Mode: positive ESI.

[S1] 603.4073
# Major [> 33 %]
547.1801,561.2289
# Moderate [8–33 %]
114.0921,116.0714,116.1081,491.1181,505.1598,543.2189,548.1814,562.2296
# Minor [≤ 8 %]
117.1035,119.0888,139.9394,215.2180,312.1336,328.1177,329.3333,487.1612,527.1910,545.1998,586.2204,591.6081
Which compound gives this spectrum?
Low-mass fragments fit 117.1035 C5H13N2O+, 116.1081 C6H14NO+, 116.0714 C5H10NO2+, 114.0921 C6H12NO+. Formula: undetermined. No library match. It comes off at 19.7 min.

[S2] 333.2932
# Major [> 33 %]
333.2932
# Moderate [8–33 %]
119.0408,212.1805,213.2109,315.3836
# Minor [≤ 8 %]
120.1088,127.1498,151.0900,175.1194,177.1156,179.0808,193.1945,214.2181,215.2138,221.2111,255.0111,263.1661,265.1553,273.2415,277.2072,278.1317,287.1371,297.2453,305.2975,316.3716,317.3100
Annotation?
The ion is C21H37N2O+. This scan alone may not settle the call. It comes off at 21.2 min.

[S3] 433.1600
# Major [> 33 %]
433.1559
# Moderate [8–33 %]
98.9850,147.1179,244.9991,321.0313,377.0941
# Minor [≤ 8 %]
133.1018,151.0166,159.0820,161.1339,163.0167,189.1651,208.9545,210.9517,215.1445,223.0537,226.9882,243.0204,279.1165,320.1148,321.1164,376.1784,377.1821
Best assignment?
Low-mass fragments fit 161.1339 C12H17+, 147.1179 C11H15+. Formula: undetermined. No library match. It comes off at 20.9 min.

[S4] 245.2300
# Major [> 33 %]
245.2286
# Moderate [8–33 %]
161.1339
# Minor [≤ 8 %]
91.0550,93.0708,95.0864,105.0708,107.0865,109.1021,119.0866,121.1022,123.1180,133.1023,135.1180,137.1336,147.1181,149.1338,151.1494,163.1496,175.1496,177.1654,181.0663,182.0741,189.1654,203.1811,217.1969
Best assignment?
Formula: undetermined. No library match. It comes off at 20.3 min.

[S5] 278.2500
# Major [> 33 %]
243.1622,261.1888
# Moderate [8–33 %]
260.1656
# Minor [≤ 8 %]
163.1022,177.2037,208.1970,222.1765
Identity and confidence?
The ion is C18H32NO+. This scan alone may not settle the call. Some main peaks are unassigned, so the spectrum may be mixed. It comes off at 21.8 min.

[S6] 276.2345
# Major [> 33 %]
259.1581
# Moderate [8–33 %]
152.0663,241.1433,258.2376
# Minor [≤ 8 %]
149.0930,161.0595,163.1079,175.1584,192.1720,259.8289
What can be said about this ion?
The ion is C18H30NO+. This scan alone may not settle the call. Some main peaks are unassigned, so the spectrum may be mixed. It comes off at 20.8 min.

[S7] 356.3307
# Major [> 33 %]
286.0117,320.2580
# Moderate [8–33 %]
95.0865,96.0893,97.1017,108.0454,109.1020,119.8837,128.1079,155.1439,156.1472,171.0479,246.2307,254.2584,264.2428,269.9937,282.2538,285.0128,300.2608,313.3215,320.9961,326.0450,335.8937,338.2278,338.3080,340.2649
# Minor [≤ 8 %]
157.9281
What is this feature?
Low-mass fragments fit 128.1079 C7H14NO+, 109.1020 C8H13+, 108.0454 C6H6NO+, 97.1017 C7H13+, 95.0865 C7H11+. Formula: undetermined. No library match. It comes off at 21.4 min.

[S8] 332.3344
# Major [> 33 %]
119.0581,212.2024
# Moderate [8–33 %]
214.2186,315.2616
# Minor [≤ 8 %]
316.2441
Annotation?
The ion is C23H42N+. This scan alone may not settle the call. Some main peaks are unassigned, so the spectrum may be mixed. It comes off at 21.4 min.

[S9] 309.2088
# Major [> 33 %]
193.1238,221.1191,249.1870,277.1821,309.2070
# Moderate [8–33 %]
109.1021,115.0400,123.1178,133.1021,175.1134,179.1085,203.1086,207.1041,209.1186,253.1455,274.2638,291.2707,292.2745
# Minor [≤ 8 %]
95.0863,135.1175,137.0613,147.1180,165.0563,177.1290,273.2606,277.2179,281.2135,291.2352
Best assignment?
Ion C18H29O4+, likely [M+H]+ of C18H28O4; structure open. It comes off at 21.4 min.
Peak assignments: 309.2070 = C18H29O4+ (precursor) | 281.2135 = C17H29O3+ (CO lost) | 277.1821 = C17H25O3+ (CH4O lost) | 253.1455 = C14H21O4+ (C4H8 lost) | 249.1870 = C16H25O2+ (C2H4O2 lost) | 221.1191 = C13H17O3+ (C5H12O lost) | 209.1186 = C12H17O3+ (C6H12O lost) | 207.1041 = C12H15O3+ (C6H14O lost) | 193.1238 = C12H17O2+ (C6H12O2 lost) | 179.1085 = C11H15O2+ (C7H14O2 lost) | 177.1290 = C12H17O+ (C6H12O3 lost) | 175.1134 = C12H15O+ (C6H14O3 lost) | 165.0563 = C9H9O3+ (C9H20O lost) | 147.1180 = C11H15+ (C7H14O4 lost) | 137.0613 = C8H9O2+ (C10H20O2 lost) | 135.1175 = C10H15+ (C8H14O4 lost) | 133.1021 = C10H13+ (C8H16O4 lost) | 123.1178 = C9H15+ (C9H14O4 lost) | 115.0400 = C5H7O3+ (C13H22O lost) | 109.1021 = C8H13+ | 95.0863 = C7H11+

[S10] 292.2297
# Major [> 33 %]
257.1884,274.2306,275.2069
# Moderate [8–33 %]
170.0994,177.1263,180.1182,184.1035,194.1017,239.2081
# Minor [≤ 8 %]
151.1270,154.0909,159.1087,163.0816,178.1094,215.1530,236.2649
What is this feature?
The ion is C18H30NO2+. It comes off at 20.5 min.

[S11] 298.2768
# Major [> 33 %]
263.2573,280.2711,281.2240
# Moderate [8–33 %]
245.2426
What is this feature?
Ion formula probably C18H36NO2+. Some main peaks are unassigned, so the spectrum may be mixed. It comes off at 20.1 min.

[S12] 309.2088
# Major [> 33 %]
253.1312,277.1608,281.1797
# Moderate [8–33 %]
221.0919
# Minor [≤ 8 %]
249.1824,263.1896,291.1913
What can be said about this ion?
The ion is C18H29O4+. This scan alone may not settle the call. Some main peaks are unassigned, so the spectrum may be mixed. It comes off at 20.5 min.

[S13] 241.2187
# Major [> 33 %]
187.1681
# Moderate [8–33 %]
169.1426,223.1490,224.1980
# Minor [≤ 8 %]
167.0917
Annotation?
The ion is C15H29O2+. This scan alone may not settle the call. It comes off at 21.9 min.

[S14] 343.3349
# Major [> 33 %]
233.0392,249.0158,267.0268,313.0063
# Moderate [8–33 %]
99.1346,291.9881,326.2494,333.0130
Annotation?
Ion formula probably C20H43N2O2+. This scan alone may not settle the call. It comes off at 20.3 min.

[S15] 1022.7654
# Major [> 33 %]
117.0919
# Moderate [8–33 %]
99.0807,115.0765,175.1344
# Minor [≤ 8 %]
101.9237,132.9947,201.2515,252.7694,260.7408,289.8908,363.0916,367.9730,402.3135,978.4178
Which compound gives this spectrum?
Tentatively CC(O)COC(C)COC(C)COC(C)COC(C)COC(C)COC(C)COC(C)COC(C)COC(C)COC(C)COC(C)COC(C)COC(C)COC(C)COC(C)COC(C)CO (C51H104O18, [M+NH4]+). It comes off at 22.1 min.
Peak assignments: 175.1344 = C9H19O3+ | 117.0919 = C6H13O2+ | 115.0765 = C6H11O2+ | 99.0807 = C6H11O+
Candidates for C51H104O18 [M+NH4]+, with the chance of each: CC(O)COC(C)COC(C)COC(C)COC(C)COC(C)COC(C)COC(C)COC(C)COC(C)COC(C)COC(C)COC(C)COC(C)COC(C)COC(C)COC(C)CO, p=56% | something else, p=44%

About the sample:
Source: Mus musculus
Mass spectrometer: LTQ Orbitrap Velos
Study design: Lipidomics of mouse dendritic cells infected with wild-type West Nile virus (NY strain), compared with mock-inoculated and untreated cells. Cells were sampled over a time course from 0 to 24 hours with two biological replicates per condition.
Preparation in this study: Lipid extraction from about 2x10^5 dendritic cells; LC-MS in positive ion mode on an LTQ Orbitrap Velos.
Material: dendritic cells
Treatment: mock inoculum
Method: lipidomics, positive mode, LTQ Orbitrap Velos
Time: 4 h
Title: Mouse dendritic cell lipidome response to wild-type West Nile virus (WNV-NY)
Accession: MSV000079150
